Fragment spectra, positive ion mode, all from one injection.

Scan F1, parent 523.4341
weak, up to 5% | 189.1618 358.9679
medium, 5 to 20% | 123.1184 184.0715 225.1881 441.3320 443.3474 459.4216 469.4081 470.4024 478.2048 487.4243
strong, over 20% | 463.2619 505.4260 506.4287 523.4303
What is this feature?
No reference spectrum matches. No formula scored well. Neutral losses: H2O to 505.4260, CH2O2 + H2O to 459.4216. Retention 186 s.

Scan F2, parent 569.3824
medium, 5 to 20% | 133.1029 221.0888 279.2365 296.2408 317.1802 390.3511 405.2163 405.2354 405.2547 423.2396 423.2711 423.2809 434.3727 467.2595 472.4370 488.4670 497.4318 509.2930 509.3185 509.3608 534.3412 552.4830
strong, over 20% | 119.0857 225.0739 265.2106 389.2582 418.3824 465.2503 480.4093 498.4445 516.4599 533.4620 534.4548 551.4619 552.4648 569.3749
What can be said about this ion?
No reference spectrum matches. No formula scored well. Neutral losses: C2H4O2 to 509.3608. Fragments with one fitting formula: 119.0857 C9H11+. Retention 197 s.

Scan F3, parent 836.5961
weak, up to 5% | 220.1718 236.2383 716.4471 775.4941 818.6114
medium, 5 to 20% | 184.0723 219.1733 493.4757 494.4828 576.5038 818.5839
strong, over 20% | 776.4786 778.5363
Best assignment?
Tentatively the lipid Hex2Cer 32:1;O2 (C44H83NO13, [M+H]+). The selected precursor is its M+2 isotope peak. (p = 0.69). Retention 315 s.

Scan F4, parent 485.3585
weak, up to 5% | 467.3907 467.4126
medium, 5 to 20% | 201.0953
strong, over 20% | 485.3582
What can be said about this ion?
Ion formula probably C29H50NaO4+. This ion alone may not settle the call. Retention 307 s.

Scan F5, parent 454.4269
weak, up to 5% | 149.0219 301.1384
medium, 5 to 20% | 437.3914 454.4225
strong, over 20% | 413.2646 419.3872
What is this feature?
Likely formula C28H52O3 ([M+NH4]+, ion C28H56NO3+). Much of the strong signal is not assigned to this ion. Retention 276 s.

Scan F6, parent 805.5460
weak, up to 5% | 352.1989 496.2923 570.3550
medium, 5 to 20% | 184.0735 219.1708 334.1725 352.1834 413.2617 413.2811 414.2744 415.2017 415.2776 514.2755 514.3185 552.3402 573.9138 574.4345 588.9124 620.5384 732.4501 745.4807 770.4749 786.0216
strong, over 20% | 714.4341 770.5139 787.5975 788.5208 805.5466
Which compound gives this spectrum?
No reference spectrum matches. No formula scored well. Neutral losses: NH3 to 788.5208, H2O + NH3 to 770.5139. Retention 305 s.

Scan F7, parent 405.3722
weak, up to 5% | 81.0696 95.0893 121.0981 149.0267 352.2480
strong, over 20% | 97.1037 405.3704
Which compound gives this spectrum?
Ion formula probably C27H49O2+. May be an in-source fragment. Retention 194 s.

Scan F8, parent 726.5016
weak, up to 5% | 74.1082 86.0958 [C5H12N+] 146.9792 279.0880 543.4536 667.4547 709.4609 711.5394 724.1500
medium, 5 to 20% | 184.0773 431.3544 [C28H47O3+] 521.4536 543.4255
strong, over 20% | 667.4263 [C35H65NaO8P+ (loss of C3H9N)] 726.5007 [C38H74NNaO8P+ (precursor)]
Best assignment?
Likely formula C38H74NO8P ([M+Na]+, ion C38H74NNaO8P+). Likely class: Glycerophospholipids. (p = 0.80). Retention 327 s.

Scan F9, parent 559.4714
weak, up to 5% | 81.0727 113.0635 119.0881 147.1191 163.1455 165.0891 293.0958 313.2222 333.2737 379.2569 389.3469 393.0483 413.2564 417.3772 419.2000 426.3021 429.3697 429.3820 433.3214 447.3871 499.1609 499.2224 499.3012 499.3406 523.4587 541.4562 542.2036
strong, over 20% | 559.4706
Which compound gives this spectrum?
Ion formula probably C36H63O4+. Retention 243 s.

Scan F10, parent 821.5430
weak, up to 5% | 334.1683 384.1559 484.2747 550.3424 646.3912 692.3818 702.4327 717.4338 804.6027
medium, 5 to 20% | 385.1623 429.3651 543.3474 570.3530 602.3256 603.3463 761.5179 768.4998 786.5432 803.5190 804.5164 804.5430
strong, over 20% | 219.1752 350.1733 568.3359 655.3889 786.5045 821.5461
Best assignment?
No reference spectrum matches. No formula scored well. Neutral losses: NH3 to 804.5164, H2O + NH3 to 786.5045. Retention 279 s.

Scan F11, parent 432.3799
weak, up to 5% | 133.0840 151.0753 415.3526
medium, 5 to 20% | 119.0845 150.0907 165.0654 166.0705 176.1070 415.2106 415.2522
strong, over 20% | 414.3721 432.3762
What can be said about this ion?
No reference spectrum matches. Tentative formulas, best first: C28H50NO2+ (score 0.87, explains 45%). Top candidate: [M+H]+ of C28H49NO2. Assuming C28H50NO2+: fragment formulas: 414.3721 C28H48NO+, 176.1070 C11H14NO+, 150.0907 C9H12NO+, 119.0845 C9H11+. Neutral losses: H2O to 414.3721. Retention 270 s.

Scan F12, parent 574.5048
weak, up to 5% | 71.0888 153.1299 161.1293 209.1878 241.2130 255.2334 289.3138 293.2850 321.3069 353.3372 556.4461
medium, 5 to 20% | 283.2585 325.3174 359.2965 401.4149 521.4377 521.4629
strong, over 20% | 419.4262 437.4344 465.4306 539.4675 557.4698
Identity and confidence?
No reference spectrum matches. No formula scored well. Neutral losses: H2O + NH3 to 539.4675. Retention 258 s.

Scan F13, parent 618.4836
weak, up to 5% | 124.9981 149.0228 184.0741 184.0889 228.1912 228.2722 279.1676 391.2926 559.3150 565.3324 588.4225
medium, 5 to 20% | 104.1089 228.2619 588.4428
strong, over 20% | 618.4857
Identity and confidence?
Likely formula C34H68NO6P ([M+H]+, ion C34H69NO6P+). Retention 302 s.

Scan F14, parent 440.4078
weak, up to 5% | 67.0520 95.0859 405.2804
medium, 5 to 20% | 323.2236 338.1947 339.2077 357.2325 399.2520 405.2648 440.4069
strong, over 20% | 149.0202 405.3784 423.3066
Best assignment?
Ion formula probably C27H54NO3+. A better scan would help confirm this. Much of the strong signal is not assigned to this ion. Retention 195 s.

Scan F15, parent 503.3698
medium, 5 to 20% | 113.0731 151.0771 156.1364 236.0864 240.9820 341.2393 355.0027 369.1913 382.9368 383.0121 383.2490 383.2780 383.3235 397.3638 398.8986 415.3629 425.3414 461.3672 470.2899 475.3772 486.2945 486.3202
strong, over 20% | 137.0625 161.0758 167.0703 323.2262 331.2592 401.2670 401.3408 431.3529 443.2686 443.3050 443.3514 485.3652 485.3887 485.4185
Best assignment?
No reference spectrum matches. No formula scored well. Neutral losses: CO to 475.3772, C2H4O2 to 443.3514. Retention 264 s.

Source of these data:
Organism or sample type: Homo sapiens
Time: visit 4
Material: plasma
Clinical group: metabolic syndrome
Study: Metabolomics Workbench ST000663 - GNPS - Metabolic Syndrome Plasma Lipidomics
